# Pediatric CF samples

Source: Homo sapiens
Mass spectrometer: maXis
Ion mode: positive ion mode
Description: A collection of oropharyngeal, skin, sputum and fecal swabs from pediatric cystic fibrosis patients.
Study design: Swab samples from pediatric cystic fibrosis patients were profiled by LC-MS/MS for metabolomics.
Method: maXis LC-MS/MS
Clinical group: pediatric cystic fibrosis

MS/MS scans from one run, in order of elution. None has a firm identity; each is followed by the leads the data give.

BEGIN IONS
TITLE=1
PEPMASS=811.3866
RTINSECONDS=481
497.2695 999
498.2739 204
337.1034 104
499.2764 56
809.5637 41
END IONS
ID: C42H60NaO14+; most likely C42H60O14 as [M+Na]+. No structure assigned.
Annotated peaks: 337.1034 = C18H18NaO5+; 497.2695 = C24H42NaO9+

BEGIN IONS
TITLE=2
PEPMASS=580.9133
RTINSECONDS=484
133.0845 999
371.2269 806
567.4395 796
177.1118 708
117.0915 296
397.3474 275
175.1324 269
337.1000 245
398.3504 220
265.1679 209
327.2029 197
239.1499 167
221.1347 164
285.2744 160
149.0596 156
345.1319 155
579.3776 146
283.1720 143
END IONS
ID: Small ions: 117.0915 C6H13O2+. No confident formula. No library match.

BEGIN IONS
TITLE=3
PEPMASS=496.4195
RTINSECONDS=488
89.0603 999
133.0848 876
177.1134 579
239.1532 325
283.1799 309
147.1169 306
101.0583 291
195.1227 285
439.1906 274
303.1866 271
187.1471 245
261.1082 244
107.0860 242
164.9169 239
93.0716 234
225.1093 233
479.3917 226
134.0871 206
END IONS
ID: Ion formula probably C26H58NO7+.

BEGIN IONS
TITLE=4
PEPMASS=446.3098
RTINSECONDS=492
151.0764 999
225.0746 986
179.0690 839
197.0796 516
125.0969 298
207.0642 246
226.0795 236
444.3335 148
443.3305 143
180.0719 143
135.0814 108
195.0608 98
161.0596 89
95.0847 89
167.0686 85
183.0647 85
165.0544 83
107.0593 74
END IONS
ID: C23H44NO7+; most likely C23H40O7 as [M+NH4]+. No structure assigned.
Annotated peaks: 95.0847 = C7H11+; 161.0596 = C10H9O2+; 165.0544 = C9H9O3+; 179.0690 = C10H11O3+; 183.0647 = C9H11O4+; 197.0796 = C10H13O4+; 207.0642 = C11H11O4+; 225.0746 = C11H13O5+

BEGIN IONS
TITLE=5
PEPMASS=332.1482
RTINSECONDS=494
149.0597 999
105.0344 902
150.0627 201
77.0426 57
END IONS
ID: Ion formula C18H22NO5+; adduct and structure open. This ion alone may not settle the call.

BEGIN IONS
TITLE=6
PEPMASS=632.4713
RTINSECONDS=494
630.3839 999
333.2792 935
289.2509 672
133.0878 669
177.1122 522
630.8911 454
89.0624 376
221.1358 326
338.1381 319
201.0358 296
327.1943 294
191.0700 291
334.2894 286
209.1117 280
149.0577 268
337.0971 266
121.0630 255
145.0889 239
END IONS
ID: Ion formula probably C34H66NO9+.

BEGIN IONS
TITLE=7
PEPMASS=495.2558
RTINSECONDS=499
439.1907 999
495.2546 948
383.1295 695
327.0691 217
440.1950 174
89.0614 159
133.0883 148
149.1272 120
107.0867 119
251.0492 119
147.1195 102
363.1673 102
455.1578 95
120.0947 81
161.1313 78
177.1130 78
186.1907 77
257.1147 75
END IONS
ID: Ion formula probably C24H40NaO9+. This ion alone may not settle the call.
Annotated peaks: 161.1313 = C12H17+; 257.1147 = C14H18NaO3+; 327.0691 = C12H16NaO9+; 383.1295 = C16H24NaO9+; 439.1907 = C20H32NaO9+ (loss of C4H8); 495.2546 = C24H40NaO9+ (precursor)

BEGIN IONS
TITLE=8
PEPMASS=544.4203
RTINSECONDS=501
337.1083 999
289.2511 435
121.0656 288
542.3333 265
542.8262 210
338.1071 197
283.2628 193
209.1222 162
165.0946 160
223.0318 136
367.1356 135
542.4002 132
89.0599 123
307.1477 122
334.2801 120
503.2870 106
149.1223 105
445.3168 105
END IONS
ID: Ion formula probably C30H58NO7+. This scan alone may not settle the call. Much of the strong signal is not assigned to this ion.
